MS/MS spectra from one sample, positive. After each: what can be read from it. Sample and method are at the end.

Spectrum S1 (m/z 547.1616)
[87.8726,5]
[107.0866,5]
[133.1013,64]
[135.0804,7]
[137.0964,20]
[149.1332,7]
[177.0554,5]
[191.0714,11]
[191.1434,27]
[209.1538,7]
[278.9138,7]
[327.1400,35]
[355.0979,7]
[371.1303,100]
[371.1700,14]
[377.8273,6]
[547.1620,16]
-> Best ion formula, uncertain: C21H32NaO15+. Another ion of the same compound would help confirm this. Retention 1.2 min.

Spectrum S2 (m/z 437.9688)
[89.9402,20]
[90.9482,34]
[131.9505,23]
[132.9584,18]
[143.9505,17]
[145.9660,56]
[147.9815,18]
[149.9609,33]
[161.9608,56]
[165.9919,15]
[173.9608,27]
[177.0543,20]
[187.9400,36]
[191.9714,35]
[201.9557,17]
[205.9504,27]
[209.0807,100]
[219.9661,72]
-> Reads as inorganic or metal-containing ion. Retention 1.2 min.

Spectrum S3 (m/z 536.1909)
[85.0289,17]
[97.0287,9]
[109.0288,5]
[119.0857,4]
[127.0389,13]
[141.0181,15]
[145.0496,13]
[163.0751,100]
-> No confident match or formula. Retention 1.2 min.

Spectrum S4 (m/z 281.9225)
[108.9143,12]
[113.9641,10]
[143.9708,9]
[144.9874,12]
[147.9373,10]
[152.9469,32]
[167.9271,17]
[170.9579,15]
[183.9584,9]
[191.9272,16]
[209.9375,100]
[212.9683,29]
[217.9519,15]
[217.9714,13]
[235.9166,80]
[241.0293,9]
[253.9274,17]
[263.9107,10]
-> Reads as inorganic or metal-containing ion. Retention 1.2 min.

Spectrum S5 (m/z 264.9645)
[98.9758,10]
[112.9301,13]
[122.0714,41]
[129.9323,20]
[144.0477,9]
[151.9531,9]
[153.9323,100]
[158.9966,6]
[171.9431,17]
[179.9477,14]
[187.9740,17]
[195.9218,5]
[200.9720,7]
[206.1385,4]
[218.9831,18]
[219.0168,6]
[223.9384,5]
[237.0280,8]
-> Reads as inorganic or metal-containing ion. Retention 1.3 min.

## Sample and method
Species: Stachytarpheta cayennensis
Instrument: Q Exactive
Preparation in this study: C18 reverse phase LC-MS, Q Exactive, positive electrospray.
Sample metadata: extract: methanol-water (4:1); material: plant; method: C18 reverse phase, positive mode, Q Exactive; latitude and longitude as deposited: 21.63 N, 158.04 W
Dataset: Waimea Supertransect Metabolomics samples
